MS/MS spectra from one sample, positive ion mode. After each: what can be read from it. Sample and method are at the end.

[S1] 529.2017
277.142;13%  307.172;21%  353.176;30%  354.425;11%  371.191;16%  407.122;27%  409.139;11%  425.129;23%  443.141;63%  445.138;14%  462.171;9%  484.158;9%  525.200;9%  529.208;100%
Ion formula C26H34NaO10+; adduct and structure open. This scan alone may not settle the call. RT 3.6 min.

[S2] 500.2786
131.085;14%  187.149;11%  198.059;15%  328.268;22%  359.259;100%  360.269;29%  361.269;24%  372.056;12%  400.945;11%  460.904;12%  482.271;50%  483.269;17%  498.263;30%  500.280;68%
Losses from the precursor: H2O to 482.271, C2H8NO4P to 359.259. Fragments: 482.271 C25H41NO6P+, 360.269 C19H39NO3P+, 359.259 C23H35O3+. A weak lead: LPE 20:5, C25H42NO7P, [M+H]+. Confidence 0.58. RT 4.0 min.

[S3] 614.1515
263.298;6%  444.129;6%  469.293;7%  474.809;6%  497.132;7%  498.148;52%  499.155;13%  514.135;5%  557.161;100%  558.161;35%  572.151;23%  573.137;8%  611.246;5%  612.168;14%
Tentative formulas, best first: C22H32NO19+, score 0.12. RT 4.0 min.

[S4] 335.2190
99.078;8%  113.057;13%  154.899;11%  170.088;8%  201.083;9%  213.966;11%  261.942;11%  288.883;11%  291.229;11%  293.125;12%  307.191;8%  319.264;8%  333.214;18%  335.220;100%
Losses from the precursor: CO2 to 291.229. Tentative composition C18H32NaO4+. This scan alone may not settle the call. RT 4.3 min.

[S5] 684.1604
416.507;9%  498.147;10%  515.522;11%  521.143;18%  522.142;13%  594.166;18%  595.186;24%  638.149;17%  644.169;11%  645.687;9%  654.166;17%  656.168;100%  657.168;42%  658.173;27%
Losses from the precursor: CO to 656.168, CH2O2 to 638.149. RT 3.9 min.

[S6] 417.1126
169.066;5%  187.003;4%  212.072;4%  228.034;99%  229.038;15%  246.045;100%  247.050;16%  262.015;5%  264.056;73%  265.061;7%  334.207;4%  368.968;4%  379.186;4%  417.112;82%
Tentative formulas, best first: C20H21N2O6S+, score 0.08. RT 3.1 min.

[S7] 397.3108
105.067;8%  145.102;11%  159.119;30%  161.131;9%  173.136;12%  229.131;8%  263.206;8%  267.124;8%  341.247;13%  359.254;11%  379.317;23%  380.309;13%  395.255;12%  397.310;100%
Losses from the precursor: C4H8 to 341.247. Tentative composition C27H41O2+. This scan alone may not settle the call. RT 4.3 min.

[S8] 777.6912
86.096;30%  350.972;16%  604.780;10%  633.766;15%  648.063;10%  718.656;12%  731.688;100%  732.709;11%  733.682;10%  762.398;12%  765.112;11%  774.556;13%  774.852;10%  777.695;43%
Losses from the precursor: CH2O2 to 731.688. Fragments with one fitting formula: 86.096 C5H12N+. Possible markers: 86.096 (leucine or isoleucine immonium). RT 3.4 min.

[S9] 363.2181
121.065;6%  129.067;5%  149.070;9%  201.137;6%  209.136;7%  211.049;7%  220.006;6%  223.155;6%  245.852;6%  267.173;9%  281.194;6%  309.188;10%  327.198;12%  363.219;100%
Losses from the precursor: 2 H2O to 327.198, 3 H2O to 309.188. Fragment formulas: 327.198 C21H27O3+, 309.188 C21H25O2+, 267.173 C19H23O+, 209.136 C9H21O5+. C21H31O5+; most likely C21H30O5 as [M+H]+. No structure assigned. RT 3.1 min.

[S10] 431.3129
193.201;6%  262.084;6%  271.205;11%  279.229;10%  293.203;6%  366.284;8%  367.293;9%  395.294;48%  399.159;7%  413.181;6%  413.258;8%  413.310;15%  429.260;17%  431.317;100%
Losses from the precursor: 2 H2O to 395.294. Ion formula C27H43O4+; adduct and structure open. This scan alone may not settle the call. RT 4.4 min.

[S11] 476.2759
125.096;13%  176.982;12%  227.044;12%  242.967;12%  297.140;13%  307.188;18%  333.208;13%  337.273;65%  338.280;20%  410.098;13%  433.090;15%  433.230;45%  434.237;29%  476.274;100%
A weak lead: LPE 16:0, C21H44NO7P, [M+Na]+. This scan alone may not settle the call. Confidence 0.51. RT 4.3 min.

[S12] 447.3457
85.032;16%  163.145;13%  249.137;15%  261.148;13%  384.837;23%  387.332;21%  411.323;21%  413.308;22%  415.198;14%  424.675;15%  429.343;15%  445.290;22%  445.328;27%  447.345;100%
Losses from the precursor: 2 H2O to 411.323. Ion formula C28H47O4+; adduct and structure open. This scan alone may not settle the call. Some main peaks are unassigned, so the spectrum may be mixed. RT 4.4 min.

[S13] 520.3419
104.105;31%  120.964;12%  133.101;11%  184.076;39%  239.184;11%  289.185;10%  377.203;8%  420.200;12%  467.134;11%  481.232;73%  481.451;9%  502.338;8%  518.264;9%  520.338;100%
Main product ions: 184.076 C12H10NO+, 133.101 C10H13+. Tentative composition C26H51NO7P+. RT 4.2 min.

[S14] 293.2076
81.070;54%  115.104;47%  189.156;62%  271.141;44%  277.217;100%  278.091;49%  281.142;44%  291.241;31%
Tentative composition C16H30NaO3+. This ion alone may not settle the call. RT 4.4 min.

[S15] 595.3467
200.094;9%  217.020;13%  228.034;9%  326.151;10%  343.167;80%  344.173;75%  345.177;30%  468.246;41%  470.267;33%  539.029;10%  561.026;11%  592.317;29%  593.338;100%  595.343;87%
Tentative composition C33H45N4O6+. What was isolated is the M+2 isotope of that ion. Confidence 0.61. RT 3.1 min.

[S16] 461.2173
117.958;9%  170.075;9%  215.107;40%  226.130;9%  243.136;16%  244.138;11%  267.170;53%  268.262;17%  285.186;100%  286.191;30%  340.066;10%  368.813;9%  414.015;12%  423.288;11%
Losses from the precursor: C6H8O6 to 285.186. Fragments: 285.186 C19H25O2+, 215.107 C14H15O2+. Tentative composition C25H33O8+. Confidence 0.82. RT 3.6 min.

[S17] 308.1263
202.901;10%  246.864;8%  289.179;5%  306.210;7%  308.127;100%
Ion formula C17H19NNaO3+; adduct and structure open. This ion alone may not settle the call. RT 3.9 min.

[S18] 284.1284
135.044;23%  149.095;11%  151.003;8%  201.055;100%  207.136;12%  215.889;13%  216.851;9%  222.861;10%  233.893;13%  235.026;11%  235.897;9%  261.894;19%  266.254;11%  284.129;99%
Main product ions: 201.055 C12H9O3+, 149.095 C10H13O+, 135.044 C8H7O2+. Tentative composition C17H18NO3+. Confidence 0.65. RT 4.1 min.

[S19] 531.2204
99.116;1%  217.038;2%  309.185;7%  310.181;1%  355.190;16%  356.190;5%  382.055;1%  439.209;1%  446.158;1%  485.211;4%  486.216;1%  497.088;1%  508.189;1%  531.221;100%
Losses from the precursor: CH2O2 to 485.211, C6H8O6 to 355.190. Main product ions: 485.211 C25H34NaO8+, 99.116 C7H15+. Tentative composition C26H36NaO10+. Confidence 0.81. RT 3.8 min.

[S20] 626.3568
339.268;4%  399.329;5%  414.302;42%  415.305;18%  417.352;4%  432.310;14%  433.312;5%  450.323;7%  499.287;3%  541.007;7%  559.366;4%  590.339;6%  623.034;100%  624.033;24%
C32H52NO11+; most likely C32H51NO11 as [M+H]+. No structure assigned. Some main peaks are unassigned, so the spectrum may be mixed. RT 3.5 min.

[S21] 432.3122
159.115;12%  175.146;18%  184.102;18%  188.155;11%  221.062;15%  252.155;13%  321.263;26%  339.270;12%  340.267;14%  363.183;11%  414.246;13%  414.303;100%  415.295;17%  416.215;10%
Losses from the precursor: H2O to 414.303. Main product ions: 414.303 C26H40NO3+, 340.267 C23H34NO+, 339.270 C24H35O+. Tentative composition C26H42NO4+. Confidence 0.86. RT 3.7 min.

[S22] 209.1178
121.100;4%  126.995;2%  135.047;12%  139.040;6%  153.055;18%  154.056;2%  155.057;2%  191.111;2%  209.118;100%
Losses from the precursor: C4H8 to 153.055. Ion formula C12H17O3+; adduct and structure open. This scan alone may not settle the call. Confidence 0.98. RT 3.8 min.

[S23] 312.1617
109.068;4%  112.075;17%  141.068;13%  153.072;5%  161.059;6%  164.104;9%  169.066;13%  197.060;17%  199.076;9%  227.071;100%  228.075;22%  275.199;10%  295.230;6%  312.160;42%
Fragment formulas: 227.071 C14H11O3+, 199.076 C13H11O2+, 197.060 C13H9O2+, 169.066 C12H9O+, 141.068 C11H9+, 112.075 C6H10NO+. Tentatively Piperettine, O=C(C=CC=CC=Cc1ccc2c(c1)OCO2)N1CCCCC1 (C19H21NO3, [M+H]+). Likely class: Benzodioxoles. Confidence 0.68. RT 4.2 min.
Structure candidates for C19H21NO3 [M+H]+, most likely first: Piperettine, O=C(C=CC=CC=Cc1ccc2c(c1)OCO2)N1CCCCC1, p=0.68; something else, p=0.32

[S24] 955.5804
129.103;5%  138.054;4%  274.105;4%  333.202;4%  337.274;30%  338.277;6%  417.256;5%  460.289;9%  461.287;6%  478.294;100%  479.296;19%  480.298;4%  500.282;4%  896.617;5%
A weak lead: LPE 18:2, C23H44NO7P, [2M+H]+. This ion alone may not settle the call. Confidence 0.62. RT 4.2 min.

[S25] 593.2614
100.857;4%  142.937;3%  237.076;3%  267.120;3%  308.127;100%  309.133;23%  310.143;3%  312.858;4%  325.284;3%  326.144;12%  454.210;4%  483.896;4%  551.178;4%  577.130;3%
Ion formula C34H38N2NaO6+; adduct and structure open. This scan alone may not settle the call. Confidence 0.93. RT 3.9 min.

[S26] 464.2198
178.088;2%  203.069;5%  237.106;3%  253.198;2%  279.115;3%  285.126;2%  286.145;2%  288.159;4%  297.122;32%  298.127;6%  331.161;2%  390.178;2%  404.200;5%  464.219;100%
Losses from the precursor: C2H4O2 to 404.200. Tentative formulas, best first: C24H35NO6P+, score 0.12. RT 3.1 min.

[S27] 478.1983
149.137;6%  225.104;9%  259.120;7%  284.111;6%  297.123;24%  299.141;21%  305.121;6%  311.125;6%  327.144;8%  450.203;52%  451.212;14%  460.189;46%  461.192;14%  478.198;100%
Losses from the precursor: H2O to 460.189, CO to 450.203. Peaks explained: 460.189 C26H26N3O5+, 450.203 C25H28N3O5+. Tentative composition C26H28N3O6+. Confidence 0.68. RT 3.8 min.

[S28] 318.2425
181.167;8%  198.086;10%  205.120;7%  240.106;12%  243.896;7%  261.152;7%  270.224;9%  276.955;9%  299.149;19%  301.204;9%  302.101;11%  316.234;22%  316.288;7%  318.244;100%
Tentative composition C18H33NNaO2+. This ion alone may not settle the call. RT 4.4 min.

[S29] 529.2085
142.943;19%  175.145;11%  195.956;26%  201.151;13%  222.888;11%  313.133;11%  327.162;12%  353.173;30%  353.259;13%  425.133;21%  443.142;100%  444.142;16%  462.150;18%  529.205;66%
Losses from the precursor: C6H8O6 to 353.173. Ion formula C26H34NaO10+; adduct and structure open. This scan alone may not settle the call. Confidence 0.92. RT 3.6 min.

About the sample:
Organism or sample type: Homo sapiens
Instrument: maXis
Preparation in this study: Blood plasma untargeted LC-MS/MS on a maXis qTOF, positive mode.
Material: blood plasma
Treatment: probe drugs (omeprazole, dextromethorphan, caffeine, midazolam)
Method: LC-MS/MS positive mode maXis
Time: 480 min after dosing
Clinical group: before antibiotics
Data set: INN - Drug Metabolism Blood
MassIVE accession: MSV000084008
